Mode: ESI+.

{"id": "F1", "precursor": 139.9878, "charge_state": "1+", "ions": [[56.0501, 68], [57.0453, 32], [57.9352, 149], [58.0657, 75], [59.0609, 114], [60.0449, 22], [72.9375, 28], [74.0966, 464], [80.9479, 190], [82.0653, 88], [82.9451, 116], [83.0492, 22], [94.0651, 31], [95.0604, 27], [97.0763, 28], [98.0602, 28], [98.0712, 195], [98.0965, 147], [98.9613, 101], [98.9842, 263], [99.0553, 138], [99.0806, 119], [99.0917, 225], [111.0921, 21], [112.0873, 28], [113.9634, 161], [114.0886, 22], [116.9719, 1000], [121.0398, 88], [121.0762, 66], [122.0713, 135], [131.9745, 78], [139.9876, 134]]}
Likely inorganic or metal-containing ion. This scan alone may not settle the call. Retention time: 327 s.

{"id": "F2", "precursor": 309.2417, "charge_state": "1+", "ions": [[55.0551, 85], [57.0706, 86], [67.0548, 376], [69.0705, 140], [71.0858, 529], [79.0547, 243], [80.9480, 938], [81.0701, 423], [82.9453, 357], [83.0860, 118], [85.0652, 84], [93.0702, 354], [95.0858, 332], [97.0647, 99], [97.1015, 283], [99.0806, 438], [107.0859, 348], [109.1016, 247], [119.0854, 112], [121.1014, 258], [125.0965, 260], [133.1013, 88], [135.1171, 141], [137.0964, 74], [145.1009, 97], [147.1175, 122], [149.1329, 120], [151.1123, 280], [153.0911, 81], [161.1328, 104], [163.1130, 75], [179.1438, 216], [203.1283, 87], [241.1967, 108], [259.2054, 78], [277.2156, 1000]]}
Tentatively the lipid FA 18:3;O methyl ester (C19H32O3, [M+H]+). Retention time: 328 s.
Peak formulas, by exact mass: 277.2156 = C18H29O2+; 259.2054 = C18H27O+; 179.1438 = C12H19O+; 161.1328 = C12H17+; 153.0911 = C9H13O2+; 151.1123 = C10H15O+; 149.1329 = C11H17+; 147.1175 = C11H15+; 145.1009 = C11H13+; 137.0964 = C9H13O+; 135.1171 = C10H15+; 133.1013 = C10H13+; 125.0965 = C8H13O+; 121.1014 = C9H13+; 119.0854 = C9H11+; 109.1016 = C8H13+; 107.0859 = C8H11+; 99.0806 = C6H11O+; 97.1015 = C7H13+; 97.0647 = C6H9O+; 95.0858 = C7H11+; 93.0702 = C7H9+; 85.0652 = C5H9O+; 83.0860 = C6H11+; 81.0701 = C6H9+; 79.0547 = C6H7+; 71.0858 = C5H11+; 69.0705 = C5H9+; 67.0548 = C5H7+; 57.0706 = C4H9+; 55.0551 = C4H7+

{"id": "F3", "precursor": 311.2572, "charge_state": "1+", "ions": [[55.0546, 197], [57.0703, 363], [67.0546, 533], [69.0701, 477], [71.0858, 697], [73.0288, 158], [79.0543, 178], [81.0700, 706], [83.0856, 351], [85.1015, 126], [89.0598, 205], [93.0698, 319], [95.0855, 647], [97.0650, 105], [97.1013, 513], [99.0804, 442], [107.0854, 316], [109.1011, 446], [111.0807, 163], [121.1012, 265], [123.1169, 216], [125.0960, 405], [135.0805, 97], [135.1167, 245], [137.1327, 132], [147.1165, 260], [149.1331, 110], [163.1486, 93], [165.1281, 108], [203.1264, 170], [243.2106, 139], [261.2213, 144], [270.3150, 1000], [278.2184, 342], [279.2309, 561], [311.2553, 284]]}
Ion formula C19H35O3+; adduct and structure open. Retention time: 304 s.
Peak formulas, by exact mass: 311.2553 = C19H35O3+ (precursor); 279.2309 = C18H31O2+; 261.2213 = C18H29O+; 243.2106 = C18H27+; 165.1281 = C11H17O+; 163.1486 = C12H19+; 149.1331 = C11H17+; 147.1165 = C11H15+; 137.1327 = C10H17+; 135.1167 = C10H15+; 135.0805 = C9H11O+; 125.0960 = C8H13O+; 123.1169 = C9H15+; 121.1012 = C9H13+; 111.0807 = C7H11O+; 109.1011 = C8H13+; 107.0854 = C8H11+; 99.0804 = C6H11O+; 97.1013 = C7H13+; 97.0650 = C6H9O+; 95.0855 = C7H11+; 93.0698 = C7H9+; 85.1015 = C6H13+; 83.0856 = C6H11+; 81.0700 = C6H9+; 79.0543 = C6H7+; 73.0288 = C3H5O2+; 71.0858 = C5H11+; 69.0701 = C5H9+; 67.0546 = C5H7+; 57.0703 = C4H9+; 55.0546 = C4H7+

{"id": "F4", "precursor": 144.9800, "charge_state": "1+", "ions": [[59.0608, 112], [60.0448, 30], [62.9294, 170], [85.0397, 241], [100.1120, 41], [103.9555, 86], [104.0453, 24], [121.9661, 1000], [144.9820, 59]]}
Likely inorganic or metal-containing ion. This scan alone may not settle the call. Retention time: 314 s.

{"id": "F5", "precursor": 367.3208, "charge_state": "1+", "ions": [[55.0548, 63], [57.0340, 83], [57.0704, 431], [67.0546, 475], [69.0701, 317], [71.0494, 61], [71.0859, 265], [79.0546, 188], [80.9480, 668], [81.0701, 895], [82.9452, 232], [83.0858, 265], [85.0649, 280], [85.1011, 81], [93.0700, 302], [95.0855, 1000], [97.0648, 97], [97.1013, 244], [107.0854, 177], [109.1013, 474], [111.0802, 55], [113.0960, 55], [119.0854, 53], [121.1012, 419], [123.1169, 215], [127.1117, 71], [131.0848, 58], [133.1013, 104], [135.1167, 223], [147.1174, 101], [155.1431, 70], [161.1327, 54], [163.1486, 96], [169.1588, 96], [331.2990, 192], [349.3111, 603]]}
Tentatively the lipid FA 23:2;O (C23H42O3, [M+H]+). Retention time: 325 s.
Peak formulas, by exact mass: 349.3111 = C23H41O2+; 331.2990 = C23H39O+; 169.1588 = C11H21O+; 163.1486 = C12H19+; 161.1327 = C12H17+; 155.1431 = C10H19O+; 147.1174 = C11H15+; 135.1167 = C10H15+; 133.1013 = C10H13+; 131.0848 = C10H11+; 127.1117 = C8H15O+; 123.1169 = C9H15+; 121.1012 = C9H13+; 119.0854 = C9H11+; 113.0960 = C7H13O+; 111.0802 = C7H11O+; 109.1013 = C8H13+; 107.0854 = C8H11+; 97.1013 = C7H13+; 97.0648 = C6H9O+; 95.0855 = C7H11+; 93.0700 = C7H9+; 85.1011 = C6H13+; 85.0649 = C5H9O+; 83.0858 = C6H11+; 81.0701 = C6H9+; 79.0546 = C6H7+; 71.0859 = C5H11+; 71.0494 = C4H7O+; 69.0701 = C5H9+; 67.0546 = C5H7+; 57.0704 = C4H9+; 57.0340 = C3H5O+; 55.0548 = C4H7+

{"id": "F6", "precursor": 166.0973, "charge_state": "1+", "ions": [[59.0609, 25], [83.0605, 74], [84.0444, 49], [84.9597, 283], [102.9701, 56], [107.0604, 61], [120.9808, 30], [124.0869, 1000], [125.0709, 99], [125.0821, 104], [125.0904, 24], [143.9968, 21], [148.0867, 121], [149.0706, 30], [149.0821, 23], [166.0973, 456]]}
Ion C8H12N3O+, likely [M+H]+ of C8H11N3O; structure open. Retention time: 307 s.
Peak formulas, by exact mass: 166.0973 = C8H12N3O+ (precursor); 148.0867 = C8H10N3+; 125.0709 = C6H9N2O+; 124.0869 = C6H10N3+; 107.0604 = C6H7N2+; 84.0444 = C4H6NO+; 83.0605 = C4H7N2+
Ranked candidates for C8H11N3O [M+H]+: 0.08 N-(2,4-diaminophenyl)acetamide, CC(=O)Nc1ccc(N)cc1N; 0.05 CC(=O)Nc1cnc(C)nc1C (in silico); 0.03 N-(2,5-dimethylpyrimidin-4-yl)acetamide, CC(=O)Nc1nc(C)ncc1C (in silico); 0.84 other

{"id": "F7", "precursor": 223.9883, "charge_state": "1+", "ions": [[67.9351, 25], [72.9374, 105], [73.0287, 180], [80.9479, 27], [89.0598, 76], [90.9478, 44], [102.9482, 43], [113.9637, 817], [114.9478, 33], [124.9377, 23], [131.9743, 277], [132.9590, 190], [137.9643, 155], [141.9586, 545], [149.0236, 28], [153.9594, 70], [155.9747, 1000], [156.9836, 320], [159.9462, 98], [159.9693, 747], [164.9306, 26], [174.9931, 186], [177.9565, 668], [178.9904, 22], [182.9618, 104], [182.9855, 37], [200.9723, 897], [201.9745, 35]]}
Likely inorganic or metal-containing ion. Retention time: 324 s.

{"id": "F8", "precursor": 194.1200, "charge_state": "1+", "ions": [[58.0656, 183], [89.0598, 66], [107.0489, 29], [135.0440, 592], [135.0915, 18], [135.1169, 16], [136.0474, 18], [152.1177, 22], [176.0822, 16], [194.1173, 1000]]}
Ion C11H16NO2+, likely [M+H]+ of C11H15NO2; structure open. Retention time: 325 s.
Peak formulas, by exact mass: 194.1173 = C11H16NO2+ (precursor); 135.0440 = C8H7O2+; 107.0489 = C7H7O+; 58.0656 = C3H8N+

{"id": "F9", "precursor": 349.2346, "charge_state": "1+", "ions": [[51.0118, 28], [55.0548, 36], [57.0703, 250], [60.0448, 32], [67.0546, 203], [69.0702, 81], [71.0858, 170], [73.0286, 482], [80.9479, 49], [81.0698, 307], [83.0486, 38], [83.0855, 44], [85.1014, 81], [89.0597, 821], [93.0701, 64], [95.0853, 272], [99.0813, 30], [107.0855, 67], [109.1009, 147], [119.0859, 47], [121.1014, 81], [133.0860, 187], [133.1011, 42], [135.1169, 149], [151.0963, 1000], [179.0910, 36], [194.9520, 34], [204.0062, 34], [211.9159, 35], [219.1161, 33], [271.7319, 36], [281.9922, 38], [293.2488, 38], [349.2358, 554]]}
Best ion formula, uncertain: C21H33O4+. This scan alone may not settle the call. Retention time: 309 s.
Peak formulas, by exact mass: 349.2358 = C21H33O4+ (precursor); 151.0963 = C6H15O4+; 135.1169 = C10H15+; 133.1011 = C10H13+; 121.1014 = C9H13+; 119.0859 = C9H11+; 109.1009 = C8H13+; 107.0855 = C8H11+; 95.0853 = C7H11+; 93.0701 = C7H9+; 85.1014 = C6H13+; 83.0855 = C6H11+; 81.0698 = C6H9+; 73.0286 = C3H5O2+; 71.0858 = C5H11+; 69.0702 = C5H9+; 67.0546 = C5H7+; 57.0703 = C4H9+

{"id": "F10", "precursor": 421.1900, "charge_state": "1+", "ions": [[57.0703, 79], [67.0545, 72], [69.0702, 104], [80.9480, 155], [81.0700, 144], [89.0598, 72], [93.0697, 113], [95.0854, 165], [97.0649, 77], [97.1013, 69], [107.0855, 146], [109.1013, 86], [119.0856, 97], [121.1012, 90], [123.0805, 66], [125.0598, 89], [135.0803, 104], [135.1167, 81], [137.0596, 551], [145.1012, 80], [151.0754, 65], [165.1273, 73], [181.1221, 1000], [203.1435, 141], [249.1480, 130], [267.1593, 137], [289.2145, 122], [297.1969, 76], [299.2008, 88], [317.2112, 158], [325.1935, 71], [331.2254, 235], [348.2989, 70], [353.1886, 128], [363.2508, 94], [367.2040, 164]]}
Small ions: 165.1273 C11H17O+, 145.1012 C11H13+, 135.1167 C10H15+, 125.0598 C7H9O2+, 123.0805 C8H11O+, 121.1012 C9H13+, 119.0856 C9H11+, 109.1013 C8H13+, 107.0855 C8H11+, 97.1013 C7H13+, 97.0649 C6H9O+, 95.0854 C7H11+, 93.0697 C7H9+, 89.0598 C4H9O2+, 81.0700 C6H9+, 69.0702 C5H9+, 67.0545 C5H7+, 57.0703 C4H9+. Tentative formulas, best first: C20H29N4O4S+ (87% of fragment height). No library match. Retention time: 312 s.

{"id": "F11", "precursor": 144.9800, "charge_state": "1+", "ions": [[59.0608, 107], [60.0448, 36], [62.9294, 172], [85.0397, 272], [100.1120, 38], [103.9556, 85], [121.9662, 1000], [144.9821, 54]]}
Likely inorganic or metal-containing ion. This scan alone may not settle the call. Retention time: 325 s.

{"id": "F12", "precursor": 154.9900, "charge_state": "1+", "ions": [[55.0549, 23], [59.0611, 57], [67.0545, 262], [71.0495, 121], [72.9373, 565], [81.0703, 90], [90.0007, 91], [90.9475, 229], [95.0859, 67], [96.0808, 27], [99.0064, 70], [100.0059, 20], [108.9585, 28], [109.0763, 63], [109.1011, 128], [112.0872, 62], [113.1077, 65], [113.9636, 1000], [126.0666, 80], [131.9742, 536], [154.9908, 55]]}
Probably not a sample metabolite as such: iron adduct ion, FeC4H7N2O+. Retention time: 315 s.

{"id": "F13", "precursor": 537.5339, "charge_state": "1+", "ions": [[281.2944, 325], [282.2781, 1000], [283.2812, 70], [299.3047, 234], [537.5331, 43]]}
Tentatively N-[2-(hexadecanoylamino)ethyl]hexadecanamide, CCCCCCCCCCCCCCCC(=O)NCCNC(=O)CCCCCCCCCCCCCCC or a related isomer (C34H68N2O2, [M+H]+). Likely class: Fatty Acyls. Retention time: 313 s.
Peak formulas, by exact mass: 537.5331 = C34H69N2O2+ (precursor); 299.3047 = C18H39N2O+; 282.2781 = C18H36NO+; 281.2944 = C18H37N2+
Ranked candidates for C34H68N2O2 [M+H]+: 0.68 N-[2-(hexadecanoylamino)ethyl]hexadecanamide, CCCCCCCCCCCCCCCC(=O)NCCNC(=O)CCCCCCCCCCCCCCC; 0.32 other

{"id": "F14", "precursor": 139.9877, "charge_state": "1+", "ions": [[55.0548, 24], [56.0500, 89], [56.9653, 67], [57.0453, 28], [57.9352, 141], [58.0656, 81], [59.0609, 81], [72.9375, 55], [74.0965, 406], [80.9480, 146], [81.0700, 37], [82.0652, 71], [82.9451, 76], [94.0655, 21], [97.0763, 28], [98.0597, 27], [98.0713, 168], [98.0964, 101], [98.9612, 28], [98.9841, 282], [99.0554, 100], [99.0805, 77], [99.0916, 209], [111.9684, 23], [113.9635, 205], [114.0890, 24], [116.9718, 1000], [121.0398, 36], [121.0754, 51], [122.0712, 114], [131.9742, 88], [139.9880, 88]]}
Likely inorganic or metal-containing ion. This scan alone may not settle the call. Retention time: 316 s.

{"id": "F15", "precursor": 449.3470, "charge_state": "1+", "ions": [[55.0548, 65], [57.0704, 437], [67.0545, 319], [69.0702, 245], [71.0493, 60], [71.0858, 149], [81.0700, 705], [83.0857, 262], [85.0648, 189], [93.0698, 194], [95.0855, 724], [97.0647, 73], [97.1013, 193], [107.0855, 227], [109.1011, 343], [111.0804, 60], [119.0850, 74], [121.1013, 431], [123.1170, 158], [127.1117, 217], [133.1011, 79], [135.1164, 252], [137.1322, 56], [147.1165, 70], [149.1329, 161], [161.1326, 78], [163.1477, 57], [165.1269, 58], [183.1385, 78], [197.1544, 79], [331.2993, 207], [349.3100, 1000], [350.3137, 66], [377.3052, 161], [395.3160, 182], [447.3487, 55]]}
Precursor loses 3 H2O to 395.3160. Tentative formulas, best first: C24H49O7+ (100% of fragment height). Top candidate: [M+H]+ of C24H48O7. Under C24H49O7+: fragments: 395.3160 C24H43O4+, 377.3052 C24H41O3+, 349.3100 C23H41O2+, 331.2993 C23H39O+, 197.1544 C12H21O2+, 183.1385 C11H19O2+, 165.1269 C11H17O+, 163.1477 C12H19+, 161.1326 C12H17+, 149.1329 C11H17+, 147.1165 C11H15+, 137.1322 C10H17+, 135.1164 C10H15+, 133.1011 C10H13+, 127.1117 C8H15O+, 123.1170 C9H15+, 121.1013 C9H13+, 119.0850 C9H11+, 111.0804 C7H11O+, 109.1011 C8H13+, 107.0855 C8H11+, 97.1013 C7H13+, 97.0647 C6H9O+, 95.0855 C7H11+, 93.0698 C7H9+, 85.0648 C5H9O+, 83.0857 C6H11+, 81.0700 C6H9+, 71.0858 C5H11+, 71.0493 C4H7O+, 69.0702 C5H9+, 67.0545 C5H7+, 57.0704 C4H9+, 55.0548 C4H7+. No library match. Retention time: 316 s.

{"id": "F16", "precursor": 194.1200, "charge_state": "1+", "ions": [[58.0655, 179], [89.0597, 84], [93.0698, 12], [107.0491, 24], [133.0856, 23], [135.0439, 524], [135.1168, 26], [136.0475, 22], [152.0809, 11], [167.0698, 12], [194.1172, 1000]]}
Ion C11H16NO2+, likely [M+H]+ of C11H15NO2; structure open. Retention time: 314 s.
Peak formulas, by exact mass: 194.1172 = C11H16NO2+ (precursor); 135.1168 = C10H15+; 135.0439 = C8H7O2+; 107.0491 = C7H7O+; 58.0655 = C3H8N+

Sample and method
Source given for the study: environmental samples
MS platform: Q Exactive
Preparation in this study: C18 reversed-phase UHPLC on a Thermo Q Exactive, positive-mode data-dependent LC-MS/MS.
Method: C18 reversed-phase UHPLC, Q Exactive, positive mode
Title: EMP 500 Metabolomics
